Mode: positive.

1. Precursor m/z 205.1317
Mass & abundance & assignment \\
109.1025 & 58 & C8H13+ \\
123.1065 & 75 &  \\
124.9548 & 58 &  \\
137.1089 & 60 & C8H13N2+ \\
145.0632 & 69 & C8H10NaO+ \\
147.1152 & 60 &  \\
155.1324 & 73 &  \\
162.9735 & 118 &  \\
163.9581 & 65 &  \\
176.9905 & 79 &  \\
178.1189 & 667 & C9H17NNaO+ \\
179.1245 & 103 &  \\
180.9962 & 61 &  \\
205.1304 & 1000 & precursor \\
Call: Best ion formula, uncertain: C10H18N2NaO+. This scan alone may not settle the call. tR 3.0 min.

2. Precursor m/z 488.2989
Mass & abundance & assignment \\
225.9147 & 32 &  \\
305.1753 & 28 &  \\
332.1282 & 29 &  \\
339.6642 & 28 &  \\
349.1753 & 39 &  \\
366.9311 & 36 &  \\
413.2662 & 115 & C24H38NaO4+ \\
414.1841 & 27 &  \\
414.3031 & 39 & C26H40NO3+ \\
457.2107 & 30 &  \\
467.2836 & 30 &  \\
470.2896 & 77 & C26H41NNaO5+ \\
472.2098 & 30 &  \\
488.2985 & 1000 & precursor \\
Call: Tentatively glycocholic acid, CC(CCC(=O)NCC(=O)O)C1CCC2C3C(O)CC4CC(O)CCC4(C)C3CC(O)C12C or a related isomer (C26H43NO6, [M+Na]+). Class: Steroids and steroid derivatives. tR 3.1 min.
Chance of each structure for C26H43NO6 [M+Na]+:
glycocholic acid, CC(CCC(=O)NCC(=O)O)C1CCC2C3C(O)CC4CC(O)CCC4(C)C3CC(O)C12C: 0.09
CC(CCC(=O)O)C1CCC2C3C(O)CC4CC(OC(=O)CN)CCC4(C)C3CC(O)C12C: 0.03
CC(CCC(=O)NCC(=O)O)C1CCC2C3CC(O)C4CC(O)CCC4(C)C3CC(O)C12C: 0.03
not listed: 0.85

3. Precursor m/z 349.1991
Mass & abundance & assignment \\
148.0898 & 85 &  \\
161.0683 & 85 &  \\
181.0864 & 96 & C10H13O3+ \\
201.1461 & 91 & C11H21O3+ \\
217.0470 & 94 &  \\
229.1301 & 106 &  \\
231.1077 & 93 &  \\
235.1398 & 113 &  \\
262.1530 & 274 &  \\
273.1431 & 124 & C15H22NaO3+ \\
303.1568 & 757 & C16H24NaO4+ \\
326.2100 & 93 &  \\
347.1736 & 131 &  \\
349.1978 & 1000 & precursor \\
Call: Best ion formula, uncertain: C18H30NaO5+. Another ion of the same compound would help confirm this. tR 4.1 min.

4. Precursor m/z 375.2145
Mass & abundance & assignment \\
121.0987 & 30 &  \\
189.0899 & 32 & C12H13O2+ \\
190.0847 & 32 &  \\
235.1339 & 31 & C14H19O3+ \\
263.1588 & 47 &  \\
289.1913 & 38 &  \\
299.1628 & 91 & C19H23O3+ \\
315.1880 & 37 &  \\
329.1715 & 428 & C20H25O4+ \\
330.1703 & 61 &  \\
331.1857 & 73 &  \\
342.2121 & 51 &  \\
373.2014 & 58 &  \\
375.2139 & 1000 & precursor \\
Call: Best ion formula, uncertain: C22H31O5+. This scan alone may not settle the call. tR 6.1 min.

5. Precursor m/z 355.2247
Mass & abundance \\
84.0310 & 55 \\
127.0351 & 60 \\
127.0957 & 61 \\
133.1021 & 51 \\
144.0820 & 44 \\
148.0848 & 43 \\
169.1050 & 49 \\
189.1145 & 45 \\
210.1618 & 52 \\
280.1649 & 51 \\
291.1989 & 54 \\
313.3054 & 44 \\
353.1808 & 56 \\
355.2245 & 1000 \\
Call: Best ion formula, uncertain: C21H32NaO3+. Another ion of the same compound would help confirm this. tR 7.0 min.

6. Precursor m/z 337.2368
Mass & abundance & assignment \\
103.0619 & 30 &  \\
133.0991 & 37 &  \\
153.0924 & 48 & C9H13O2+ \\
165.0941 & 33 &  \\
166.0929 & 36 &  \\
177.1652 & 31 &  \\
223.1295 & 102 &  \\
263.1976 & 34 &  \\
273.1862 & 76 & C18H25O2+ \\
291.1958 & 1000 & C18H27O3+ \\
292.1995 & 148 &  \\
293.2020 & 37 &  \\
294.1983 & 34 &  \\
319.2248 & 116 & C20H31O3+ \\
Call: Ion C20H33O4+, likely [M+H]+ of C20H32O4; structure open. tR 7.0 min.

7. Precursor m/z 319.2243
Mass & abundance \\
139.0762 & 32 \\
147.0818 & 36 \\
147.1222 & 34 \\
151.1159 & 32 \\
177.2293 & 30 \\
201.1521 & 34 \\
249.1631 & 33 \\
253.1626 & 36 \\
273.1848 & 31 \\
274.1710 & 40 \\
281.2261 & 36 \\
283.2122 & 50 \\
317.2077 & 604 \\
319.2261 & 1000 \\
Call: Best ion formula, uncertain: C20H31O3+. This scan alone may not settle the call. tR 7.0 min.

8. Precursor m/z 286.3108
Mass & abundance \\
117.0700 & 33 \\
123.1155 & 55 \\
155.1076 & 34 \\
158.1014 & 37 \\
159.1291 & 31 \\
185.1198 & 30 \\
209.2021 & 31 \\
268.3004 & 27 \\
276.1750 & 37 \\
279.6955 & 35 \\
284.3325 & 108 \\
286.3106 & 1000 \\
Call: Best ion formula, uncertain: C18H40NO+. This scan alone may not settle the call. tR 7.4 min.

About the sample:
Organism or sample type: Cyanobacteria
MS platform: maXis
Preparation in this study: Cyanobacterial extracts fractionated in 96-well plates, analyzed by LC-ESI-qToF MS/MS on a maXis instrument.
Run details: method: LC-ESI-qToF MS/MS, maXis
Title: Cyanobacteria
